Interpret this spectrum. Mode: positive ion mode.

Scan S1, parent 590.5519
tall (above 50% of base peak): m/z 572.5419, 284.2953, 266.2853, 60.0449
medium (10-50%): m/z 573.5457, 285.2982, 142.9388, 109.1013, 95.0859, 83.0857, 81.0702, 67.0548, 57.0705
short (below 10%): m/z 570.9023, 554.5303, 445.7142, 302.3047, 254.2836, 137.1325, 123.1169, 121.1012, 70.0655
A weak lead: Cer 38:3;O2, C38H71NO3, [M+H]+. RT = 6.9 min.
Peak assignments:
  572.5419 C38H70NO2+ (H2O lost)
  554.5303 C38H68NO+ (2 H2O lost)
  302.3047 C18H40NO2+
  284.2953 C18H38NO+
  266.2853 C18H36N+
  254.2836 C17H36N+
  137.1325 C10H17+
  123.1169 C9H15+
  121.1012 C9H13+
  109.1013 C8H13+
  95.0859 C7H11+
  83.0857 C6H11+
  81.0702 C6H9+
  70.0655 C4H8N+
  67.0548 C5H7+
  60.0449 C2H6NO+
  57.0705 C4H9+

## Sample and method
Species: Homo sapiens
MS platform: Q Exactive
Study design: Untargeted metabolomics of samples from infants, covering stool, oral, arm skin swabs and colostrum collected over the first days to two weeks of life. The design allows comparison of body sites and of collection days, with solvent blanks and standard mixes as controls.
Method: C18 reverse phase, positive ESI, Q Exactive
Time: day 1
Material: feces
Extract: ethanol-water (9:1)
